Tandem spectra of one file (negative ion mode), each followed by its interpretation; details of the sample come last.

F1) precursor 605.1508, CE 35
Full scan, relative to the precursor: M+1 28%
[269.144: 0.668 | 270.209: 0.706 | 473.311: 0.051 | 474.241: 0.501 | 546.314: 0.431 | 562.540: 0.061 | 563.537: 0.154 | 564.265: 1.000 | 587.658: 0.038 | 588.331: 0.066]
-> Tentative composition C28H29O15-. This scan alone may not settle the call. Some main peaks are unassigned, so the spectrum may be mixed. tR 3894 s.

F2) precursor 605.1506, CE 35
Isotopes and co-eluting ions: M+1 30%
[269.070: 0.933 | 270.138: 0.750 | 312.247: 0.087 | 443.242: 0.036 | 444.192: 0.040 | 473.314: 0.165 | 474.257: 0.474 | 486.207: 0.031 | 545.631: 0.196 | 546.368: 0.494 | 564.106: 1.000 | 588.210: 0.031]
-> Tentative composition C28H29O15-. Some main peaks are unassigned, so the spectrum may be mixed. tR 3891 s.

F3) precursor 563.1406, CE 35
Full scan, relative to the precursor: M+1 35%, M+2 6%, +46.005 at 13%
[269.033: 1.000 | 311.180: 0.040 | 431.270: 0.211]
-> Tentative composition C26H27O14-. This scan alone may not settle the call. Some main peaks are unassigned, so the spectrum may be mixed. tR 3882 s.

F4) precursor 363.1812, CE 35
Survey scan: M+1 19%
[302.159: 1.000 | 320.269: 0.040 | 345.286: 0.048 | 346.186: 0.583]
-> Tentative composition C20H27O6-. Some main peaks are unassigned, so the spectrum may be mixed. tR 3900 s.

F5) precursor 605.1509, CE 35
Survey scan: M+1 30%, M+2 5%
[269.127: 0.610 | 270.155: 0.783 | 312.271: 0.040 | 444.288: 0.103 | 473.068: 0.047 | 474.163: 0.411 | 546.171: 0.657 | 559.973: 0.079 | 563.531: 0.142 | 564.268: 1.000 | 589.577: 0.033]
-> Tentative composition C28H29O15-. This scan alone may not settle the call. Some main peaks are unassigned, so the spectrum may be mixed. tR 3997 s.

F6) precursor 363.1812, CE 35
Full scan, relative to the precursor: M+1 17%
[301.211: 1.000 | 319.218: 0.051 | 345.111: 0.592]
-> Composition C20H27O6-; not identified further. This scan alone may not settle the call. Some main peaks are unassigned, so the spectrum may be mixed. tR 3893 s.

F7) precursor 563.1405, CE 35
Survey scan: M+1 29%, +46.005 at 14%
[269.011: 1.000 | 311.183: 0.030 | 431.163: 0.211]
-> Tentative composition C26H27O14-. This scan alone may not settle the call. tR 4006 s.

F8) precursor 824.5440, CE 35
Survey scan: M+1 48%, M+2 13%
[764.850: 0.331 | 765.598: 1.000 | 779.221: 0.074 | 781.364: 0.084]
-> Tentative composition C45H79NO10P-. Some main peaks are unassigned, so the spectrum may be mixed. tR 3949 s.

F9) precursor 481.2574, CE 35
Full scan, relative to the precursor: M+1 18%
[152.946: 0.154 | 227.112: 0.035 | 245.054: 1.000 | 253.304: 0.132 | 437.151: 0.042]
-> Composition C22H42O9P-; not identified further. This scan alone may not settle the call. tR 3902 s.

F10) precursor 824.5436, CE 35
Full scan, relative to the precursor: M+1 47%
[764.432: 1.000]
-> Composition C45H79NO10P-; not identified further. This scan alone may not settle the call. Some main peaks are unassigned, so the spectrum may be mixed. tR 3892 s.

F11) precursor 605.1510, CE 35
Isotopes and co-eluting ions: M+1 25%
[269.051: 1.000 C8H13O10- | 311.161: 0.039 | 443.061: 0.067 C21H15O11- | 473.051: 0.365 C25H13O10- | 545.138: 0.308 | 562.624: 0.034 | 563.294: 0.733]
-> Tentative composition C28H29O15-. tR 3982 s.
Possible structures for C28H30O15 [M-H]- (probability): CC(=O)OC1C(Oc2cc(O)c3c(=O)cc(-c4ccc(O)cc4)oc3c2)OC(COC2OCC(O)(CO)C2O)C(O)C1O: 0.05; CC(=O)OCC1OC(Oc2cc3c(c(O)c2C)C(=O)c2ccc(O)cc2C3=O)C(OC2OCC(O)C(O)C2O)C(O)C1O: 0.05; 6''-Acetylapiin, CC(=O)OCC1OC(Oc2cc(O)c3c(=O)cc(-c4ccc(O)cc4)oc3c2)C(OC2OCC(O)(CO)C2O)C(O)C1O: 0.04; something else: 0.86

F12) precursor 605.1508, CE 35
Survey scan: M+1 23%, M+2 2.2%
[269.001: 1.000 C3H9O14- | 311.028: 0.051 | 443.258: 0.061 | 473.302: 0.321 | 545.130: 0.384 C26H25O13- (loss of C2H4O2) | 563.226: 0.760]
-> Tentative composition C28H29O15-. This scan alone may not settle the call. tR 3873 s.

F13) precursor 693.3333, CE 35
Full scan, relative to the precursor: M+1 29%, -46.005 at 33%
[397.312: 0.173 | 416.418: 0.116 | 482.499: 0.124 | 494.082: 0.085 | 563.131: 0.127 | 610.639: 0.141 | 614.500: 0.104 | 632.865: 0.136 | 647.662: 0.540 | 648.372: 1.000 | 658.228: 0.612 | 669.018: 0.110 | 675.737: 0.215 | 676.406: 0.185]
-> Tentative composition C32H53O16-. This scan alone may not settle the call. Some main peaks are unassigned, so the spectrum may be mixed. tR 4007 s.

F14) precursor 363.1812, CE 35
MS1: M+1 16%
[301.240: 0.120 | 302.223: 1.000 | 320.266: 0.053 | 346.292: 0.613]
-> Tentative composition C20H27O6-. This scan alone may not settle the call. Some main peaks are unassigned, so the spectrum may be mixed. tR 3903 s.

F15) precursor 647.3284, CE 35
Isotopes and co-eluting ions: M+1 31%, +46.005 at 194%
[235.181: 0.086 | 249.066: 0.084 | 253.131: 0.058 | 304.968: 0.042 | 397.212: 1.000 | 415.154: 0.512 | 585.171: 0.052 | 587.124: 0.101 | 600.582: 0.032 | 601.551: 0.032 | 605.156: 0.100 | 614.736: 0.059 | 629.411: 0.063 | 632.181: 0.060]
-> Tentative composition C31H51O14-. This ion alone may not settle the call. Some main peaks are unassigned, so the spectrum may be mixed. tR 4004 s.

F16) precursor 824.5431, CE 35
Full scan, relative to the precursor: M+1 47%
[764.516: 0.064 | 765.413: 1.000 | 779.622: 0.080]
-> Tentative composition C45H79NO10P-. Some main peaks are unassigned, so the spectrum may be mixed. tR 3987 s.

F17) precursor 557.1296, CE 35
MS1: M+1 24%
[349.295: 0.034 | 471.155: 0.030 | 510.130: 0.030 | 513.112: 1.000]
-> Unknown. tR 3884 s.

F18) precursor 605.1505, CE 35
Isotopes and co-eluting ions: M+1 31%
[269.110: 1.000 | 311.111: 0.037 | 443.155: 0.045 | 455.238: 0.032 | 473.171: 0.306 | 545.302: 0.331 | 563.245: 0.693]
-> Tentative composition C28H29O15-. This scan alone may not settle the call. Some main peaks are unassigned, so the spectrum may be mixed. tR 3908 s.

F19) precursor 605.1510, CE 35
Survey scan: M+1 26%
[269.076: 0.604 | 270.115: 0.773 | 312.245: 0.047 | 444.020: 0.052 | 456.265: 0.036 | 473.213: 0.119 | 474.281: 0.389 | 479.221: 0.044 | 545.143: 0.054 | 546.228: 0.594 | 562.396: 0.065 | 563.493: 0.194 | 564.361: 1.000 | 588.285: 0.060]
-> Tentative composition C28H29O15-. Some main peaks are unassigned, so the spectrum may be mixed. tR 4001 s.

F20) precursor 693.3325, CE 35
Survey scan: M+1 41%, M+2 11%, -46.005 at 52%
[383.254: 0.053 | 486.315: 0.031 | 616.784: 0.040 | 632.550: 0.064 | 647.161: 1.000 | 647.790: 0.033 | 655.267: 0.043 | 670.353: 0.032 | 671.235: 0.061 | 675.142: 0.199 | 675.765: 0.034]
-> Tentative composition C32H53O16-. This scan alone may not settle the call. Some main peaks are unassigned, so the spectrum may be mixed. tR 4003 s.

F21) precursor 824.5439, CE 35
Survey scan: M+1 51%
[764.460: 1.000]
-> Tentative composition C45H79NO10P-. This scan alone may not settle the call. tR 3929 s.

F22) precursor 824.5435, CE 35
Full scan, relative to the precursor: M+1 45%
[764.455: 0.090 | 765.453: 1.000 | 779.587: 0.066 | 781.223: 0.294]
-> Tentative composition C45H79NO10P-. tR 3915 s.

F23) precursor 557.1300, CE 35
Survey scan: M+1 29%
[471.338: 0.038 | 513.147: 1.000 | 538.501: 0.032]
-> Tentative formulas, best first: C19H31N2O13P2- (46% of fragment height). tR 3940 s.

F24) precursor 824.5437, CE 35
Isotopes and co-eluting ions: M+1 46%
[764.488: 0.048 C42H71NO9P- (loss of C3H8O) | 765.543: 1.000 C44H78O8P- (loss of CHNO2) | 779.562: 0.057 | 781.233: 0.317]
-> Tentative composition C45H79NO10P-. tR 3918 s.

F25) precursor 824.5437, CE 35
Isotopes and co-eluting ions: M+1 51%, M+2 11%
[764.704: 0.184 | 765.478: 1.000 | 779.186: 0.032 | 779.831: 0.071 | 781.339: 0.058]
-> Tentative composition C45H79NO10P-. tR 3951 s.

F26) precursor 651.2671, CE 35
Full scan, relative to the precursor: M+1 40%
[241.149: 0.041 | 287.104: 0.099 | 289.244: 0.031 | 301.084: 0.050 | 319.125: 1.000 C10H23O11- | 330.993: 0.066 C11H7O12- | 591.310: 0.058 | 605.024: 0.049 | 607.199: 0.152 | 633.295: 0.049]
-> Tentative composition C32H43O14-. This scan alone may not settle the call. tR 3961 s.

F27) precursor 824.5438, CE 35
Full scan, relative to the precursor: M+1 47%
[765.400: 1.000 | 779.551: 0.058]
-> Tentative composition C45H79NO10P-. Some main peaks are unassigned, so the spectrum may be mixed. tR 3985 s.

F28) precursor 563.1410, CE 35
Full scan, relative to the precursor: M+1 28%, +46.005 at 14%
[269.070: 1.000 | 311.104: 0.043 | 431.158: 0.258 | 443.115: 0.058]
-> Composition C26H27O14-; not identified further. This scan alone may not settle the call. Some main peaks are unassigned, so the spectrum may be mixed. tR 3933 s.

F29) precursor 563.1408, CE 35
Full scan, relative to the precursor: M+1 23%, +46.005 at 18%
[269.045: 1.000 C15H9O5- | 311.113: 0.042 C15H19O7- | 431.101: 0.191 | 443.023: 0.034]
-> Likely formula C26H28O14 ([M-H]-, ion C26H27O14-). This scan alone may not settle the call. tR 3974 s.
Possible structures for C26H28O14 [M-H]- (probability): Apiin, O=c1cc(-c2ccc(O)cc2)oc2cc(OC3OC(CO)C(O)C(O)C3OC3OCC(O)(CO)C3O)cc(O)c12: 0.19; O=c1cc(-c2ccc(O)cc2)oc2cc(OC3OC(CO)C(OC4OCC(O)(CO)C4O)C(O)C3O)cc(O)c12: 0.03; O=c1cc(-c2ccc(OC3OC(CO)C(OC4OC(CO)C(O)C4O)C(O)C3O)cc2)oc2cc(O)cc(O)c12: 0.03; lucidin 3-O-beta-primveroside, O=C1c2ccccc2C(=O)c2c1cc(OC1OC(COC3OCC(O)C(O)C3O)C(O)C(O)C1O)c(CO)c2O: 0.03; something else: 0.72

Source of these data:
Listed for the study as a whole: Petroselinum crispum, blank sample
Instrument: LTQ-FT (Thermo Fisher Scientific)
Run details: cultivar: Paramount; organism: Petroselinum crispum; tissue: shoot; treatment: greenhouse grown, 34S labeled
Title: LC-MS analysis of parsley
Accession: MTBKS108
